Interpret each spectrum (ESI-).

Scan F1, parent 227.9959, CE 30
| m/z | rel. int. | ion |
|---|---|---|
| 148.0387 | 100 | C8H6NO2- |
| 227.9958 | 63 | C8H6NO5S- (precursor) |
| 181.9888 | 2 |  |
| 156.0114 | 1 |  |
| 79.9555 | 1 |  |
Interpretation: C8H6NO5S-; most likely C8H7NO5S as [M-H]-. No structure assigned. Confidence 0.89. Retention 1.4 min.

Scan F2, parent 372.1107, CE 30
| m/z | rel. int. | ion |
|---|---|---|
| 372.1105 | 100 | C16H22NO7S- (precursor) |
| 292.1544 | 53 | C16H22NO4- |
| 79.9559 | 15 |  |
| 301.9864 | 3 |  |
| 212.0084 | 2 |  |
| 112.9443 | 2 |  |
| 328.7202 | 2 |  |
Interpretation: C16H22NO7S-; most likely C16H23NO7S as [M-H]-. No structure assigned. This scan alone may not settle the call. Confidence 0.79. Retention 1.4 min.

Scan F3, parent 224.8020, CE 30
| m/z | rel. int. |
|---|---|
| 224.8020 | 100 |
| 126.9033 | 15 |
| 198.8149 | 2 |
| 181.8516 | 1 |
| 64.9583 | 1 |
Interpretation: Likely inorganic or metal-containing ion. Confidence 0.65. Retention 1.4 min.

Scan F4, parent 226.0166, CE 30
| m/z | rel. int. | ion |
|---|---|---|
| 226.0165 | 100 | C9H8NO4S- (precursor) |
| 146.0593 | 73 | C9H8NO- |
| 79.9557 | 63 |  |
| 164.9130 | 1 |  |
| 66.0427 | 1 |  |
Interpretation: C9H8NO4S-; most likely C9H9NO4S as [M-H]-. No structure assigned. Likely class: Organic sulfuric acids and derivatives. Confidence 0.90. Retention 1.1 min.
Chance of each structure for C9H9NO4S [M-H]-: Cc1cc(C)c(C#N)c(OS(=O)(=O)O)c1 (in silico), p=0.09; phenyl(prop-2-enoyl)sulfamic acid, C=CC(=O)N(c1ccccc1)S(=O)(=O)O, p=0.09; (6-methyl-1H-indol-3-yl) hydrogen sulfate, Cc1ccc2c(OS(=O)(=O)O)c[nH]c2c1, p=0.03; something else, p=0.79

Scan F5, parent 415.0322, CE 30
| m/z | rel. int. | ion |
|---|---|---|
| 335.0756 | 100 | C16H15O8- |
| 161.0227 | 65 | C9H5O3- |
| 415.0324 | 36 | C16H15O11S- (precursor) |
| 135.0433 | 23 | C8H7O2- |
| 179.0332 | 5 | C9H7O4- |
| 93.0330 | 1 |  |
| 201.0951 | 1 |  |
Interpretation: Tentative composition C16H15O11S-. Confidence 0.58. Retention 1.4 min.
Chance of each structure for C16H16O11S [M-H]-: O=C(C=Cc1ccc(O)c(O)c1)OC1CC(C(=O)O)=CC(O)C1OS(=O)(=O)O, p=0.27; something else, p=0.73

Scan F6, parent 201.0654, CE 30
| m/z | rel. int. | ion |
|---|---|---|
| 201.0655 | 100 | C11H9N2O2- (precursor) |
| 160.0388 | 60 | C9H6NO2- |
| 158.0597 | 19 | C10H8NO- |
Interpretation: C11H9N2O2-; most likely C11H10N2O2 as [M-H]-. No structure assigned. Confidence 0.71. Retention 1.1 min.

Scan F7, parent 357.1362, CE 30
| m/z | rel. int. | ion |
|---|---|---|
| 277.1795 | 100 | C17H25O3- |
| 357.1362 | 80 | C17H25O6S- (precursor) |
| 259.1692 | 28 | C17H23O2- |
| 96.9582 | 7 | HO4S- |
| 79.9558 | 5 |  |
| 233.1894 | 1 |  |
| 271.1064 | 1 |  |
Interpretation: C17H25O6S-; most likely C17H26O6S as [M-H]-. No structure assigned. Confidence 0.82. Retention 1.2 min.

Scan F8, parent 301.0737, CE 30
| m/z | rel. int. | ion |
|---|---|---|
| 221.1168 | 100 | C13H17O3- |
| 301.0736 | 95 | C13H17O6S- (precursor) |
| 96.9584 | 9 | HO4S- |
| 79.9556 | 4 |  |
| 199.1302 | 2 |  |
| 57.0725 | 2 |  |
Interpretation: C13H17O6S-; most likely C13H18O6S as [M-H]-. No structure assigned. Confidence 0.73. Retention 1.3 min.

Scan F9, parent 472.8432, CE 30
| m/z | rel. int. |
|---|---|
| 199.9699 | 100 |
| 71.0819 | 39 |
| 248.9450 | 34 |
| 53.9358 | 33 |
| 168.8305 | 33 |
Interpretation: Likely inorganic or metal-containing ion. Confidence 0.65. Retention 1.3 min.

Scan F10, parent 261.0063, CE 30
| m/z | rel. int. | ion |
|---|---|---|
| 181.0490 | 100 | C9H9O4- |
| 166.0252 | 18 |  |
| 261.0060 | 12 | C9H9O7S- (precursor) |
| 52.9252 | 2 |  |
Interpretation: C9H9O7S-; most likely C9H10O7S as [M-H]-. No structure assigned. Confidence 0.90. Retention 1.3 min.
Chance of each structure for C9H10O7S [M-H]-: (2-acetyl-4-hydroxy-5-methoxyphenyl) hydrogen sulfate, COc1cc(OS(=O)(=O)O)c(C(C)=O)cc1O, p=0.09; methyl vanillate sulfate, COC(=O)c1ccc(OS(=O)(=O)O)c(OC)c1, p=0.08; (2-acetyl-3-hydroxy-5-methoxyphenyl) hydrogen sulfate, COc1cc(O)c(C(C)=O)c(OS(=O)(=O)O)c1, p=0.06; something else, p=0.77

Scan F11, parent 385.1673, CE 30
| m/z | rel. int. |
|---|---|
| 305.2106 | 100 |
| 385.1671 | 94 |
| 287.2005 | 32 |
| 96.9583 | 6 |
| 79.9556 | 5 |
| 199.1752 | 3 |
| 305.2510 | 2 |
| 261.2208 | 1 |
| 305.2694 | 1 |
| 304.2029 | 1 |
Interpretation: Tentative formulas, best first: C19H29O6S- (score 0.63, explains 84%). If right, neutral C19H30O6S, [M-H]-. Under C19H29O6S-: fragments: 305.2106 C19H29O3-, 287.2005 C19H27O2-, 96.9583 HO4S-. Mass differences fit SO3 to 305.2106. Retention 1.1 min.

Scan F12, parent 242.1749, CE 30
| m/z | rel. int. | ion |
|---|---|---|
| 242.1748 | 100 | C13H24NO3- (precursor) |
| 160.0387 | 50 |  |
| 225.1482 | 34 | C13H21O3- |
| 181.1581 | 22 | C12H21O- |
| 162.0436 | 8 |  |
| 224.1646 | 5 | C13H22NO2- |
| 198.1852 | 2 |  |
Interpretation: C13H24NO3-; most likely C13H25NO3 as [M-H]-. No structure assigned. Likely class: Fatty Acyls. Confidence 0.96. Retention 1.4 min.
Chance of each structure for C13H25NO3 [M-H]-: 13-amino-13-oxotridecanoic acid, NC(=O)CCCCCCCCCCCC(=O)O (in silico), p=0.19; something else, p=0.81

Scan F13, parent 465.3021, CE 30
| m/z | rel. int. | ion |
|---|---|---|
| 465.3020 | 100 | C27H45O4S- (precursor) |
| 96.9584 | 57 | HO4S- |
| 175.8348 | 1 |  |
| 390.6943 | 1 |  |
Interpretation: C27H45O4S-; most likely C27H46O4S as [M-H]-. No structure assigned. Likely class: Steroids and steroid derivatives. Confidence 0.87. Retention 1.2 min.
Chance of each structure for C27H46O4S [M-H]-: cholesterol sulfate, CC(C)CCCC(C)C1CCC2C3CC=C4CC(OS(=O)(=O)O)CCC4(C)C3CCC12C, p=0.38; CC(CCC(C)(C)C)C1CCC2C3CC=C4CC(OS(=O)(=O)O)CCC4(C)C3CCC12C, p=0.11; CC(C)CCCC(C)C1CCC2C3CC=C4CCCC(OS(=O)(=O)O)C4(C)C3CCC12C, p=0.11; CC(C)CCCC(C)C1CC2C3CC=C4CC(OS(=O)(=O)O)CCC4(C)C3CCC2(C)C1, p=0.09; CCCCCCCCC1CCC2C3CC=C4CC(OS(=O)(=O)O)CCC4(C)C3CCC12C, p=0.05; something else, p=0.26

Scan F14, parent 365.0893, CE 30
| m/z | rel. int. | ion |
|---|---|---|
| 313.1182 | 100 | C17H17N2O4- |
| 148.0753 | 53 | C9H10NO- |
| 254.1046 | 49 |  |
| 79.0769 | 18 |  |
| 269.1295 | 14 |  |
| 251.1198 | 13 |  |
| 141.9828 | 11 |  |
| 189.2299 | 11 |  |
Interpretation: Tentative composition C17H18ClN2O5-. This ion alone may not settle the call. Confidence 0.72. Retention 1.1 min.

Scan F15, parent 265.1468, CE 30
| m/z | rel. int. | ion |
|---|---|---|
| 265.1466 | 100 | C12H25O4S- (precursor) |
| 96.9584 | 36 | HO4S- |
| 199.9374 | 1 |  |
Interpretation: Tentatively Dodecyl sulfate, CCCCCCCCCCCCOS(=O)(=O)O or a related isomer (C12H26O4S, [M-H]-). Likely class: Organic sulfuric acids and derivatives. This scan alone may not settle the call. Confidence 0.69. Retention 1.1 min.
Chance of each structure for C12H26O4S [M-H]-: Dodecyl sulfate, CCCCCCCCCCCCOS(=O)(=O)O, p=0.69; something else, p=0.31

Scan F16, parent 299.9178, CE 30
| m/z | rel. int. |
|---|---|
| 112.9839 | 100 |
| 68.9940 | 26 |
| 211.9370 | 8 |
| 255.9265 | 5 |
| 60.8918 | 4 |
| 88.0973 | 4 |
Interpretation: Likely inorganic or metal-containing ion. Confidence 0.80. Retention 1.4 min.

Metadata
Sample origin: Homo sapiens
Instrument: Thermo Q Exactive Plus Orbitrap
Method: HILIC, negative mode
Material: jejunum lumen supernatant
Time: time point 17
Sample metadata: factor: Time point 17
Study: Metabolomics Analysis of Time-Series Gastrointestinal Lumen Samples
